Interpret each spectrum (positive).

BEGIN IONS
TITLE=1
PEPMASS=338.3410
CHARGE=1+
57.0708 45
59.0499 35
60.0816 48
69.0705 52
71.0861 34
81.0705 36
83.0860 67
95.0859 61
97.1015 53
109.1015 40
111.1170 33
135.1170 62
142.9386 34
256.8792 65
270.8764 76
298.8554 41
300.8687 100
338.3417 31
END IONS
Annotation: Composition C22H44NO+; not identified further. May be an in-source fragment. Confidence 0.99. Retention 49.7 min.
Peak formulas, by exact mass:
m/z 57.0708 C4H9+
m/z 59.0499 C3H7O+
m/z 60.0816 C3H10N+
m/z 69.0705 C5H9+
m/z 71.0861 C5H11+
m/z 81.0705 C6H9+
m/z 83.0860 C6H11+
m/z 95.0859 C7H11+
m/z 97.1015 C7H13+
m/z 109.1015 C8H13+
m/z 111.1170 C8H15+
m/z 135.1170 C10H15+
m/z 338.3417 C22H44NO+ (precursor)

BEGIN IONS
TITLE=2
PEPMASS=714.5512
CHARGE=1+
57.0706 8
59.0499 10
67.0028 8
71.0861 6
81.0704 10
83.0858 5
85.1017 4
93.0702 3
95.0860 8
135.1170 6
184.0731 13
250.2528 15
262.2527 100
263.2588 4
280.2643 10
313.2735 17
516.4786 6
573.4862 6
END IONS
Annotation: A weak lead: HexCer 34:2;O3, C40H75NO9, [M+H]+. Confidence 0.69. Retention 49.7 min.
Peak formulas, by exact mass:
m/z 57.0706 C4H9+
m/z 59.0499 C3H7O+
m/z 67.0028 H3O4+
m/z 71.0861 C5H11+
m/z 81.0704 C6H9+
m/z 83.0858 C6H11+
m/z 95.0860 C7H11+
m/z 135.1170 C10H15+
m/z 184.0731 C9H12O4+•
m/z 250.2528 C17H32N+
m/z 262.2527 C18H32N+
m/z 280.2643 C18H34NO+
m/z 313.2735 C19H37O3+
m/z 516.4786 C34H62NO2+ (C6H14O7 lost)

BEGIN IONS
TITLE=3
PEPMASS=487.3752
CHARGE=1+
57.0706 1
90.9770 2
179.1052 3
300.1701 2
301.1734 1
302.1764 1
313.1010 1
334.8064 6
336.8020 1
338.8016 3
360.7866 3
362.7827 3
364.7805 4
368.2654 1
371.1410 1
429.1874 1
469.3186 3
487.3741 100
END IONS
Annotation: Low-mass fragments fit 57.0706 C4H9+. Retention 49.8 min.

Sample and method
Species: Bathymodiolus puteoserpentis
Instrument: Q Exactive
Preparation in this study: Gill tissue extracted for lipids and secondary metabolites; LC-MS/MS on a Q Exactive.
This injection: material: gill tissue
Project: Bathymodiolus comp
Keywords: metabolomics
